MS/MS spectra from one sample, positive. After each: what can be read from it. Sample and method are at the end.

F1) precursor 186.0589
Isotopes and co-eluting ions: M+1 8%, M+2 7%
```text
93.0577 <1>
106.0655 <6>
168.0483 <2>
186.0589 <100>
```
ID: Ion formula probably C8H12NO2S+. The call may need more than this one scan. Observed at 693 s. CE 30.
Peak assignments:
93.0577 = C6H7N+•
106.0655 = C7H8N+
168.0483 = C8H10NOS+
186.0589 = precursor

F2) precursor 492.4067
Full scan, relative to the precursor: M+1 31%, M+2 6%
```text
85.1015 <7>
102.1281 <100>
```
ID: Ion formula probably C30H54NO4+. Observed at 692 s. CE 30.
Peak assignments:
85.1015 = C6H13+
102.1281 = C6H16N+

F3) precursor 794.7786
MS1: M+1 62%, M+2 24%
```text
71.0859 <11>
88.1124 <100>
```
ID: Small ions: 88.1124 C5H14N+, 71.0859 C5H11+. Observed at 710 s. CE 30.

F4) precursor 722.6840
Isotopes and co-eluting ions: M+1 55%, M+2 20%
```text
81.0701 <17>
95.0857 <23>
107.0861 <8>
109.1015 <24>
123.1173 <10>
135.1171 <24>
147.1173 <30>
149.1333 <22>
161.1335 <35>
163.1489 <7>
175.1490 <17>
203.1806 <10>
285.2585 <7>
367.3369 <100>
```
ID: A weak lead: CE 22:2, C49H84O2, [M+NH4]+. Observed at 689 s. CE 30.
Peak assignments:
81.0701 = C6H9+
95.0857 = C7H11+
107.0861 = C8H11+
109.1015 = C8H13+
123.1173 = C9H15+
135.1171 = C10H15+
147.1173 = C11H15+
149.1333 = C11H17+
161.1335 = C12H17+
163.1489 = C12H19+
175.1490 = C13H19+
203.1806 = C15H23+
285.2585 = C21H33+
367.3369 = C27H43+

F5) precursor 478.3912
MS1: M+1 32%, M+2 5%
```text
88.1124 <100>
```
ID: Ion formula probably C29H52NO4+. Observed at 681 s. CE 30.
Peak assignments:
88.1124 = C5H14N+

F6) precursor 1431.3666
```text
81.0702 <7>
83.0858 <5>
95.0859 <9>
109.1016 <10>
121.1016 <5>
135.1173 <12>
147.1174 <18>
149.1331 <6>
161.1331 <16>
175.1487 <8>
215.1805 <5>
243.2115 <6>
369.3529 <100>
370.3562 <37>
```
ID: A weak lead: CE 22:1, C49H86O2, [2M+NH4]+. This ion alone may not settle the call. Observed at 710 s. CE 30.
Peak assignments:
81.0702 = C6H9+
83.0858 = C6H11+
95.0859 = C7H11+
109.1016 = C8H13+
121.1016 = C9H13+
135.1173 = C10H15+
147.1174 = C11H15+
149.1331 = C11H17+
161.1331 = C12H17+
175.1487 = C13H19+
215.1805 = C16H23+
243.2115 = C18H27+
369.3529 = C27H45+

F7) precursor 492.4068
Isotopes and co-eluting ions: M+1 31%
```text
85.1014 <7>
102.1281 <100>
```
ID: Ion formula probably C30H54NO4+. Observed at 681 s. CE 30.
Peak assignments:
85.1014 = C6H13+

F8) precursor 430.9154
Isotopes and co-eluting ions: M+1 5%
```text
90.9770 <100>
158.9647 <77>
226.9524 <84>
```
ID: Likely salt cluster ion: C6H6O12Na7+. Observed at 688 s. CE 30.

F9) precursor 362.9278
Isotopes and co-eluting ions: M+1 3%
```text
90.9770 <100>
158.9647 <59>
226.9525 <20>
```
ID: Reads as inorganic or metal-containing ion. Observed at 689 s. CE 30.

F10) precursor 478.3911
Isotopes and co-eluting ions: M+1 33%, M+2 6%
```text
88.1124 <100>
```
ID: Ion formula C29H52NO4+; adduct and structure open. Likely class: Steroids and steroid derivatives. Observed at 707 s. CE 30.
Peak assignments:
88.1124 = C5H14N+

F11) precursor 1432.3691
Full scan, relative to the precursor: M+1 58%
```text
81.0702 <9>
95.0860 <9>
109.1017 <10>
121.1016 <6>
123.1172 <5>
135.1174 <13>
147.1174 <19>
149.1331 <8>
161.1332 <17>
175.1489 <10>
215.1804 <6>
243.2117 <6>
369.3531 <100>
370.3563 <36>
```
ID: Small ions: 161.1332 C12H17+, 149.1331 C11H17+, 147.1174 C11H15+, 135.1174 C10H15+, 121.1016 C9H13+, 109.1017 C8H13+, 95.0860 C7H11+, 81.0702 C6H9+. Observed at 708 s. CE 30.

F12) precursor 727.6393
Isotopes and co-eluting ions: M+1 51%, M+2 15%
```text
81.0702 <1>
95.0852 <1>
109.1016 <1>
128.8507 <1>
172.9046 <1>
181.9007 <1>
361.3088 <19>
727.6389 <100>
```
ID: A weak lead: CE 22:2, C49H84O2, [M+Na]+. This ion alone may not settle the call. Observed at 690 s. CE 30.
Peak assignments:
81.0702 = C6H9+
95.0852 = C7H11+
109.1016 = C8H13+
361.3088 = C22H42NaO2+
727.6389 = precursor

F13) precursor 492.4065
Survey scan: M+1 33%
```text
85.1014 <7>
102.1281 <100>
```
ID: Ion formula probably C30H54NO4+. Observed at 713 s. CE 30.
Peak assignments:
85.1014 = C6H13+
102.1281 = C6H16N+

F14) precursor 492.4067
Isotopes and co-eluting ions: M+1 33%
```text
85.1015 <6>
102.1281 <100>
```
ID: Ion formula probably C30H54NO4+. Observed at 687 s. CE 30.
Peak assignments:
85.1015 = C6H13+
102.1281 = C6H16N+

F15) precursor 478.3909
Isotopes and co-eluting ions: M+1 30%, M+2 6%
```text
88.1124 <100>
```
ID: Ion formula probably C29H52NO4+. Observed at 713 s. CE 30.
Peak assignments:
88.1124 = C5H14N+

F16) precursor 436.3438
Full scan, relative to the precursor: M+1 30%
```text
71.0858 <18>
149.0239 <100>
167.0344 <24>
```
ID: Likely formula C26H42O4 ([M+NH4]+, ion C26H46NO4+). Likely class: Benzene and substituted derivatives. Observed at 688 s. CE 30.
Chance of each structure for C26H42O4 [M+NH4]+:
Dinonyl phthalate, CCCCCCCCCOC(=O)c1ccccc1C(=O)OCCCCCCCCC: 0.11
Octyl decyl phthalate, CCCCCCCCCCOC(=O)c1ccccc1C(=O)OCCCCCCCC: 0.05
1-O-heptyl 2-O-undecyl benzene-1,2-dicarboxylate, CCCCCCCCCCCOC(=O)c1ccccc1C(=O)OCCCCCCC: 0.04
bis(2-ethylheptyl) benzene-1,2-dicarboxylate, CCCCCC(CC)COC(=O)c1ccccc1C(=O)OCC(CC)CCCCC: 0.03
other: 0.77
Peak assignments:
71.0858 = C5H11+
149.0239 = C8H5O3+
167.0344 = C8H7O4+

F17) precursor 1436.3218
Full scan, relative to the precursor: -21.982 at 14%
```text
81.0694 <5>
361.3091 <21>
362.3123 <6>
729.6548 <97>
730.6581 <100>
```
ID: Ion formula probably C98H172NaO4+. This ion alone may not settle the call. Some main peaks are unassigned, so the spectrum may be mixed. Observed at 708 s. CE 30.

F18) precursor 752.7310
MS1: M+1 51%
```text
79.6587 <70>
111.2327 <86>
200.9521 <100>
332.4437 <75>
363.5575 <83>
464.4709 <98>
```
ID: Ion formula probably C51H94NO2+. A better scan would help confirm this. Some main peaks are unassigned, so the spectrum may be mixed. Observed at 713 s. CE 30.

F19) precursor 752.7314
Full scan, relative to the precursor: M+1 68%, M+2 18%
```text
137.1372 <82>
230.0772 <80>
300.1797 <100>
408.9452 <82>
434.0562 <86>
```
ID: Ion formula probably C51H94NO2+. A better scan would help confirm this. Some main peaks are unassigned, so the spectrum may be mixed. Observed at 710 s. CE 30.

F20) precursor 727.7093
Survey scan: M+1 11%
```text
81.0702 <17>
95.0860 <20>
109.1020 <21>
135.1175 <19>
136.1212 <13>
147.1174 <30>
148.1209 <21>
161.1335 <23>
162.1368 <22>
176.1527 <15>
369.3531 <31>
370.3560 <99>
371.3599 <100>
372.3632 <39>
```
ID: Small ions: 147.1174 C11H15+, 135.1175 C10H15+, 109.1020 C8H13+, 95.0860 C7H11+, 81.0702 C6H9+. Observed at 709 s. CE 30.

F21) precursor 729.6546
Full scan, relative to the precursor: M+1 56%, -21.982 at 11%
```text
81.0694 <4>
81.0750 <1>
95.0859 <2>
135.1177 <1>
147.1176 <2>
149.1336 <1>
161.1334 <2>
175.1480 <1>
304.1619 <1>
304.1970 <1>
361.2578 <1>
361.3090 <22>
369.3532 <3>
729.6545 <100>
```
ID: A weak lead: CE 22:1, C49H86O2, [M+Na]+. Observed at 710 s. CE 30.
Peak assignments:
81.0694 = C6H9+
95.0859 = C7H11+
147.1176 = C11H15+
161.1334 = C12H17+
361.3090 = C22H42NaO2+
369.3532 = C27H45+
729.6545 = precursor

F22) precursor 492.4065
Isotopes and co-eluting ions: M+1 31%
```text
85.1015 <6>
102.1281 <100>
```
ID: Ion formula probably C30H54NO4+. Observed at 716 s. CE 30.
Peak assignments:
85.1015 = C6H13+
102.1281 = C6H16N+

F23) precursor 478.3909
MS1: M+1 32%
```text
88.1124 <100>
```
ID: Ion formula C29H52NO4+; adduct and structure open. A better scan would help confirm this. Observed at 710 s. CE 30.
Peak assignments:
88.1124 = C5H14N+

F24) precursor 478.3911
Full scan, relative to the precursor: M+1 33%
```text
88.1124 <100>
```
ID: Ion formula probably C29H52NO4+. Observed at 684 s. CE 30.
Peak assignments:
88.1124 = C5H14N+

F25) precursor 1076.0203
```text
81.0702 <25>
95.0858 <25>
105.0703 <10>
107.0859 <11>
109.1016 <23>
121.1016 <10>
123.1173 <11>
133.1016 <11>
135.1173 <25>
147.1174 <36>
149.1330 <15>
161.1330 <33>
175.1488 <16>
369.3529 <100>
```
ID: Small ions: 161.1330 C12H17+, 149.1330 C11H17+, 147.1174 C11H15+, 135.1173 C10H15+, 133.1016 C10H13+, 123.1173 C9H15+, 121.1016 C9H13+, 109.1016 C8H13+, 107.0859 C8H11+, 105.0703 C8H9+, 95.0858 C7H11+, 81.0702 C6H9+. Observed at 711 s. CE 30.

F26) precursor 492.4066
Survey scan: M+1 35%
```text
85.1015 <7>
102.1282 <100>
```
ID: Ion formula probably C30H54NO4+. Observed at 689 s. CE 30.
Peak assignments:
85.1015 = C6H13+
102.1282 = C6H16N+

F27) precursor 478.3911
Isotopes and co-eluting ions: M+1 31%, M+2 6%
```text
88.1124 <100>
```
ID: Ion formula probably C29H52NO4+. Observed at 692 s. CE 30.
Peak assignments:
88.1124 = C5H14N+

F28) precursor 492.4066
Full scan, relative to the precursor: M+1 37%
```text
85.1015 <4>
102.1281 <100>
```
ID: Ion formula probably C30H54NO4+. Observed at 711 s. CE 30.
Peak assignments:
102.1281 = C6H16N+

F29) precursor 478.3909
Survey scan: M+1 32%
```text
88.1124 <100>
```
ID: Ion formula probably C29H52NO4+. Observed at 689 s. CE 30.
Peak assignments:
88.1124 = C5H14N+

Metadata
Sample origin: Homo sapiens
Acquired on: Thermo Q Exactive Plus Orbitrap
Method: CSH, positive mode
Time: time point 13
Material: jejunum lumen supernatant
Sample: factor: Time point 13
Study: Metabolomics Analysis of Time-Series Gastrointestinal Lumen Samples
